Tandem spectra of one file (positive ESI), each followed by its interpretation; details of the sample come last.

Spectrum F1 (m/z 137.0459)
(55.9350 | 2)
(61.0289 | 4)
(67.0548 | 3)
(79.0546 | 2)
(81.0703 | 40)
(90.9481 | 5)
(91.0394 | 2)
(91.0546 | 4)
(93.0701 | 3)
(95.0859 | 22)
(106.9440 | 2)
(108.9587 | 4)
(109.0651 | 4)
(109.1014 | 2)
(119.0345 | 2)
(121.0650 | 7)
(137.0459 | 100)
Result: Ion formula C5H5N4O+; adduct and structure open. May be an in-source fragment. tR 1.5 min.

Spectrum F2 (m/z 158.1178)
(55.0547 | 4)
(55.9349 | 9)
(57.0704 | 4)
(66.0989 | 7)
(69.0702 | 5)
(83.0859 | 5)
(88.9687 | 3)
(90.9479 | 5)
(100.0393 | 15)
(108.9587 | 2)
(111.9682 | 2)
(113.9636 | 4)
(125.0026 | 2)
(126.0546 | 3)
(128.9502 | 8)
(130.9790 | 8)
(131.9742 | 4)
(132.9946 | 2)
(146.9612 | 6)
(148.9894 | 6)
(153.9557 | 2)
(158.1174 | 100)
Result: Peaks explained: 100.0393 C4H6NO2+, 83.0859 C6H11+, 69.0702 C5H9+. Ion formula probably C8H16NO2+. tR 1.5 min.

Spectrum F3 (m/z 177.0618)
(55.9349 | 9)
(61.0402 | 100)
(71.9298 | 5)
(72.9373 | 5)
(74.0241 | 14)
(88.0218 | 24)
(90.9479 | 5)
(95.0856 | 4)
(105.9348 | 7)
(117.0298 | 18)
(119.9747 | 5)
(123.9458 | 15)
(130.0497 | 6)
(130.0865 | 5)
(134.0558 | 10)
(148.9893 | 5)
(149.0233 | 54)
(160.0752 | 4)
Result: Assigned ions: 117.0298 C3H5N2O3+, 74.0241 C2H4NO2+. Likely Allantoic acid, NC(=O)NC(NC(N)=O)C(=O)O (C4H8N4O4, [M+H]+). Confidence 0.76. tR 1.5 min.
Ranked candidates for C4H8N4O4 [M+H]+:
76% Allantoic acid, NC(=O)NC(NC(N)=O)C(=O)O
24% other

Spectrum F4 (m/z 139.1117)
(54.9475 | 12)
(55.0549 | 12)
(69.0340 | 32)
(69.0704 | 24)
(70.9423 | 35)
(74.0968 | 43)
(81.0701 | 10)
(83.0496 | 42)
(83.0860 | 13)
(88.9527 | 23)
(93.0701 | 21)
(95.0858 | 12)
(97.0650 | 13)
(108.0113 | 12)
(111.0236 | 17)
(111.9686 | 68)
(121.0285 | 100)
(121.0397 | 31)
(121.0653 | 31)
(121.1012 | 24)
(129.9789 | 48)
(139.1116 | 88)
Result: Fragments: 83.0496 C5H7O+, 69.0340 C4H5O+. Ion formula C9H15O+; adduct and structure open. Some main peaks are unassigned, so the spectrum may be mixed. tR 1.5 min.

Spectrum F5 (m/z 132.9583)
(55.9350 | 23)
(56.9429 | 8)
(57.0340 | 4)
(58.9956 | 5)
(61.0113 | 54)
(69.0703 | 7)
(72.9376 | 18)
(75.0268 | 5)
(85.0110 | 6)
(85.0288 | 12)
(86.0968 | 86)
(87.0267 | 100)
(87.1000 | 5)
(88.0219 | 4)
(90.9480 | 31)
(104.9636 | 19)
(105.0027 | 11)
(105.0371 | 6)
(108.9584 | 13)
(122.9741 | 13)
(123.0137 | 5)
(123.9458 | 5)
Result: Reads as inorganic or metal-containing ion. A better scan would help confirm this. Confidence 0.78. tR 1.5 min.

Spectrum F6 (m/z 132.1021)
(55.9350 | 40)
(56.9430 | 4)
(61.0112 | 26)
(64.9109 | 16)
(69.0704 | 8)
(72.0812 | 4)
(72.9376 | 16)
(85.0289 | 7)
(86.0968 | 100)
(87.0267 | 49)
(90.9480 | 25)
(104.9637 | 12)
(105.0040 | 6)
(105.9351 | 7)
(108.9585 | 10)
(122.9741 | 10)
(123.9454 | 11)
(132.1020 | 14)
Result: Fragments: 86.0968 C5H12N+, 72.0812 C4H10N+, 69.0704 C5H9+. Ion formula C6H14NO2+; adduct and structure open. Some main peaks are unassigned, so the spectrum may be mixed. tR 1.6 min.

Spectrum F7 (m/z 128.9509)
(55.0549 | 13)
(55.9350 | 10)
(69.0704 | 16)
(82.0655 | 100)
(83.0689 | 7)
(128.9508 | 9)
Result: Ion formula probably C2H3Cl2O2+. The call may need more than this one scan. Some main peaks are unassigned, so the spectrum may be mixed. tR 1.6 min.

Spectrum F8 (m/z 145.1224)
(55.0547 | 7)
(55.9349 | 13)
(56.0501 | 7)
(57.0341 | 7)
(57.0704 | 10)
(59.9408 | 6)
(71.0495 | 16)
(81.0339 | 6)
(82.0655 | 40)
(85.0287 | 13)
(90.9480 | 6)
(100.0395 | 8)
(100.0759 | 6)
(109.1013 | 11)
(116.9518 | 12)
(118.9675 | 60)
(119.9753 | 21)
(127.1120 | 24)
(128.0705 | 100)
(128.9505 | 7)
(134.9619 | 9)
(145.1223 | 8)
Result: Fragment formulas: 127.1120 C8H15O+, 71.0495 C4H7O+. C8H17O2+; most likely C8H16O2 as [M+H]+. No structure assigned. Some main peaks are unassigned, so the spectrum may be mixed. tR 1.6 min.

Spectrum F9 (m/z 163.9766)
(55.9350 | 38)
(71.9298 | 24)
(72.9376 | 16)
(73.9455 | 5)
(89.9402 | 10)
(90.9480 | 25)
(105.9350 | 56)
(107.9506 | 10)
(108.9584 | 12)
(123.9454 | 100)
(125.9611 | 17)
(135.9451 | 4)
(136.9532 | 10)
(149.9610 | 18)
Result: Reads as inorganic or metal-containing ion. Confidence 0.80. tR 1.6 min.

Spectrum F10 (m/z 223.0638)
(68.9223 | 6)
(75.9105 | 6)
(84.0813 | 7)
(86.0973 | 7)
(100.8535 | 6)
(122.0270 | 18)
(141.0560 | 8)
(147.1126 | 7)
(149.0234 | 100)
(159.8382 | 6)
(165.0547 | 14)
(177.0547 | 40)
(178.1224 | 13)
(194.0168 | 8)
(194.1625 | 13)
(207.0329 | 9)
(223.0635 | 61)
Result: Small ions: 84.0813 C5H10N+. tR 1.6 min.

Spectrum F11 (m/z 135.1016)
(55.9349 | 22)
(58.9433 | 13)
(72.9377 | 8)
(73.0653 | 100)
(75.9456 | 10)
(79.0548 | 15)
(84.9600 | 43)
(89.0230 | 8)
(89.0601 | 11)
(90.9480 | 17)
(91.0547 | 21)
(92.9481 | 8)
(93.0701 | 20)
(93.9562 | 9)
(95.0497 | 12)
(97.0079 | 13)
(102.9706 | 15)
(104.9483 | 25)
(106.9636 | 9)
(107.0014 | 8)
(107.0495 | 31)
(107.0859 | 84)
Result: Fragment formulas: 89.0601 C4H9O2+, 73.0653 C4H9O+. C6H15O3+; most likely C6H14O3 as [M+H]+. No structure assigned. Some main peaks are unassigned, so the spectrum may be mixed. tR 1.6 min.

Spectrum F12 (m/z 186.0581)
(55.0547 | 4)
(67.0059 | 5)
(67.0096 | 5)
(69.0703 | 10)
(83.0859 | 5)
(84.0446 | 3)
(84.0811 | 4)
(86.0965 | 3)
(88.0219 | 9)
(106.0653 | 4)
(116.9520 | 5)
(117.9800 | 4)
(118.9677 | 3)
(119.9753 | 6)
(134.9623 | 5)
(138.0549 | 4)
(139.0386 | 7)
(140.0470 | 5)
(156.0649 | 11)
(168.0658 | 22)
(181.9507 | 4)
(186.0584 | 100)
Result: Mass differences fit CH4S to 138.0549. Small ions: 106.0653 C7H8N+, 83.0859 C6H11+, 69.0703 C5H9+. tR 1.6 min.

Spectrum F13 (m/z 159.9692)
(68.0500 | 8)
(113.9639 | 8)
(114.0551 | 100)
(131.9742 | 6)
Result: Unknown. tR 1.6 min.

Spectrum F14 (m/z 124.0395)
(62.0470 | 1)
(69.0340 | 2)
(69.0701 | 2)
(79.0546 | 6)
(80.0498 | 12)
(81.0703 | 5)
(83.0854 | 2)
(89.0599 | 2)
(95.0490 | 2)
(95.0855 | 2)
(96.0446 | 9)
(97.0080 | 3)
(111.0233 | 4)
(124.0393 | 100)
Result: Peaks explained: 96.0446 C5H6NO+, 80.0498 C5H6N+, 69.0340 C4H5O+. Tentatively nicotinic acid, O=C(O)c1cccnc1 (C6H5NO2, [M+H]+). tR 1.6 min.

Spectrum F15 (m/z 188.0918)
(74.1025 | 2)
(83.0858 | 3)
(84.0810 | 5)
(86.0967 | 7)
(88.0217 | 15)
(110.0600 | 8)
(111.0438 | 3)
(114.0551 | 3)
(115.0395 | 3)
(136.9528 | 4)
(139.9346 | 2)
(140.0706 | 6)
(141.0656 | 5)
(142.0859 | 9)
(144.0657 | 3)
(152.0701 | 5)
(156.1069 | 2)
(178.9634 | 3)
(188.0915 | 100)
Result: Fragments: 142.0859 C7H12NO2+, 140.0706 C7H10NO2+, 110.0600 C6H8NO+, 86.0967 C5H12N+. Ion formula probably C8H14NO4+. May be an in-source fragment. Confidence 0.79. tR 1.6 min.

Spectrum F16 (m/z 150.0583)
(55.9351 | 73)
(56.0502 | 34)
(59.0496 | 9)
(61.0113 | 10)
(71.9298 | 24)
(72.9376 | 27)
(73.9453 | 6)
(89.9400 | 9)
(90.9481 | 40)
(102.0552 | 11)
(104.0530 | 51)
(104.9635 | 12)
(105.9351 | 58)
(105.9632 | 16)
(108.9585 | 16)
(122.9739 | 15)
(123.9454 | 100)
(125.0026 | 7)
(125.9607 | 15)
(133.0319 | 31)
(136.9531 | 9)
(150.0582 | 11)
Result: Assigned ions: 133.0319 C5H9O2S+, 104.0530 C4H10NS+, 102.0552 C4H8NO2+, 56.0502 C3H6N+. Ion formula C5H12NO2S+; adduct and structure open. Some main peaks are unassigned, so the spectrum may be mixed. tR 1.7 min.

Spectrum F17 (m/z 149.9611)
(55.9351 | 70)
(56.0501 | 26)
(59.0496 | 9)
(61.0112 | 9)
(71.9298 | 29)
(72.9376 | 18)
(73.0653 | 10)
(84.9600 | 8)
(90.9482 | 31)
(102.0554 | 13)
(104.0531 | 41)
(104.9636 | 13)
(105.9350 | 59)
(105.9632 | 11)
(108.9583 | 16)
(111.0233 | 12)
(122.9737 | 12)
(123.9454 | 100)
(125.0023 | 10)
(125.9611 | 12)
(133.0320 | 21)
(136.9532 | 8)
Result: Reads as inorganic or metal-containing ion. Confidence 0.80. tR 1.7 min.

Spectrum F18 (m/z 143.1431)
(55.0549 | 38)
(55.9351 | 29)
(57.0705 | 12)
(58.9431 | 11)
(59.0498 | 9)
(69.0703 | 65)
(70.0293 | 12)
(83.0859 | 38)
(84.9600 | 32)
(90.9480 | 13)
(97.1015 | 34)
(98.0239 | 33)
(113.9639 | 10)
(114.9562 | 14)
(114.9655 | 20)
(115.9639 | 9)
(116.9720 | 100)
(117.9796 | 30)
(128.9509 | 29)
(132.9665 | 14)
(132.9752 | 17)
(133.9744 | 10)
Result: Assigned ions: 97.1015 C7H13+, 83.0859 C6H11+, 69.0703 C5H9+, 59.0498 C3H7O+, 57.0705 C4H9+, 55.0549 C4H7+. C9H19O+; most likely C9H18O as [M+H]+. No structure assigned. Some main peaks are unassigned, so the spectrum may be mixed. tR 1.7 min.

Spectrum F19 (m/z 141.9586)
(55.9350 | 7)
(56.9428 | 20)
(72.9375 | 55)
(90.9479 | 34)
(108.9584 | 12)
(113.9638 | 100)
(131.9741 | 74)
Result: Reads as inorganic or metal-containing ion. Confidence 0.80. tR 1.7 min.

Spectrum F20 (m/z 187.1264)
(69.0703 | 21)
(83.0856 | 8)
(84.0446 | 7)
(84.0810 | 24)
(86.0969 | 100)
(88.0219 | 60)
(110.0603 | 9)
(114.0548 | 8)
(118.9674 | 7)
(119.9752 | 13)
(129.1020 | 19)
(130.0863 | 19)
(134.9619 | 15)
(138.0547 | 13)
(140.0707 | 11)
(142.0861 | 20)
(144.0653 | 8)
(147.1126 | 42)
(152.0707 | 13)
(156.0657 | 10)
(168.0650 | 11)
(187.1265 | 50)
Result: Small ions: 86.0969 C5H12N+, 84.0810 C5H10N+, 69.0703 C5H9+. Often a marker: 86.0969 (leucine or isoleucine immonium), 84.0810 (lysine or pipecolate immonium); isomers are possible. tR 1.7 min.

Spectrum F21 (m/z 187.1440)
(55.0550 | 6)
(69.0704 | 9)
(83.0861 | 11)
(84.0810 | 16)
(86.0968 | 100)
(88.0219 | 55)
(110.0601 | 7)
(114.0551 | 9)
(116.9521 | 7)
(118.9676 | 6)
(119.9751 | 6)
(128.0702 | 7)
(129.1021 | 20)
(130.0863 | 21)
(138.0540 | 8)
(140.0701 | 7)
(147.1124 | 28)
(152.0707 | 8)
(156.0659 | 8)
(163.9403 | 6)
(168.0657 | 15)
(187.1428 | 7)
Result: Fragments: 147.1124 C6H15N2O2+, 130.0863 C6H12NO2+, 129.1021 C6H13N2O+, 86.0968 C5H12N+, 84.0810 C5H10N+, 83.0861 C6H11+. C9H19N2O2+; most likely C9H18N2O2 as [M+H]+. No structure assigned. Confidence 0.73. tR 1.8 min.

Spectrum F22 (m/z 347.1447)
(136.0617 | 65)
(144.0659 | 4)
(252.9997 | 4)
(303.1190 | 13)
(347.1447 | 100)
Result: Small ions: 144.0659 C6H10NO3+, 136.0617 C5H6N5+. Often a marker: 136.0617 (protonated adenine); isomers are possible. tR 1.8 min.

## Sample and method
Organism: Pavona decussata
MS platform: ThermoTM Q-ExactiveTM mass spectrometer
Preparation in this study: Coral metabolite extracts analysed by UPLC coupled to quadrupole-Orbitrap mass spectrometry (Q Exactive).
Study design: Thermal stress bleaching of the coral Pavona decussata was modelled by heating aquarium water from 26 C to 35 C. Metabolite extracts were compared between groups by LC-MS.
This injection: material: coral
Study: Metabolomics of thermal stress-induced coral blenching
